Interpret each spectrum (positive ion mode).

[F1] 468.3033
86.096 / 57 = C5H12N+
104.106 / 286 = C5H14NO+
124.999 / 66 = C2H6O4P+
135.118 / 54 = C10H15+
184.071 / 999 = C5H15NO4P+
185.074 / 61
261.108 / 63 = C8H22O7P+
285.237 / 66
450.291 / 54
468.304 / 123 = C22H47NO7P+ precursor
Annotation: The ion is C22H47NO7P+. Likely class: Glycerophospholipids. A better scan would help confirm this. (p = 0.98). RT 355 s.

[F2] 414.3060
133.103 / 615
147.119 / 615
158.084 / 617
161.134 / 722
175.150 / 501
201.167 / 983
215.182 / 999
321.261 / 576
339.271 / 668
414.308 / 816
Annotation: Ranked ion formulas (unconfirmed): C23H44NO3S+ (score 0.27, explains 94%). Neutral losses: C2H5NO2 to 339.271. RT 319 s.

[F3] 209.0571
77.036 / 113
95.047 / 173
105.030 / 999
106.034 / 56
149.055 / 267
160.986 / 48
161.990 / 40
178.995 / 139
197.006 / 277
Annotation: The ion at 105.030 would be the monomer if this is a proton-bound dimer. Ranked ion formulas (unconfirmed): C9H9N2O4+ (score 0.41, explains 59%). RT 395 s.

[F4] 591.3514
85.029 / 145 = C4H5O2+
125.095 / 103 = C8H13O+
130.087 / 146 = C6H12NO2+
144.102 / 191 = C7H14NO2+
227.131 / 136
277.177 / 85
371.215 / 105
589.307 / 155
589.383 / 103
591.351 / 999 = C32H51N2O6S+ precursor
Annotation: Tentative composition C32H51N2O6S+. A better scan would help confirm this. (p = 0.77). RT 325 s.

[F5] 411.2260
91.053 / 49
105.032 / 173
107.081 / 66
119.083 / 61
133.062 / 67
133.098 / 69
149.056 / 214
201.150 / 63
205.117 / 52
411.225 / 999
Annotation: Ranked ion formulas (unconfirmed): C24H31N2O4+ (score 0.13, explains 100%). RT 370 s.

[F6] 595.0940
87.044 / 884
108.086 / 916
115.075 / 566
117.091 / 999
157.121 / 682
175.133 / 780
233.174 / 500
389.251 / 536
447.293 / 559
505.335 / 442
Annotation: Low-mass fragments fit 87.044 C4H7O2+. RT 632 s.

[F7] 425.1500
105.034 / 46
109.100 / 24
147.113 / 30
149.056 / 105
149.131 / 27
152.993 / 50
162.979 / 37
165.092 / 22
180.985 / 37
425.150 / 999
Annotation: Ranked ion formulas (unconfirmed): C18H25N4O6S+ (score 0.10, explains 93%). RT 364 s.

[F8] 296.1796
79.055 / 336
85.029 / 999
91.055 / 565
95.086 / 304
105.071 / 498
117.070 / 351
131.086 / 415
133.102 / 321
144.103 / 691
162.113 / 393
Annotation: Low-mass fragments fit 85.029 C4H5O2+, 79.055 C6H7+. RT 324 s.

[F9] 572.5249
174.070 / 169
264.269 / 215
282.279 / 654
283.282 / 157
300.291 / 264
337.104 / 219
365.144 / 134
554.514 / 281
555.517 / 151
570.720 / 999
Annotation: Tentative composition C34H70NO5+. RT 610 s.

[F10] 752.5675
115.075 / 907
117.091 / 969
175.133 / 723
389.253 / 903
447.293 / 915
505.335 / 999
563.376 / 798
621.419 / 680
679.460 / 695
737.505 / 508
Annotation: Ranked ion formulas (unconfirmed): C43H78NO9+ (score 0.21, explains 92%). RT 571 s.

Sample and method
Species: Homo sapiens
Instrument: maXis
Preparation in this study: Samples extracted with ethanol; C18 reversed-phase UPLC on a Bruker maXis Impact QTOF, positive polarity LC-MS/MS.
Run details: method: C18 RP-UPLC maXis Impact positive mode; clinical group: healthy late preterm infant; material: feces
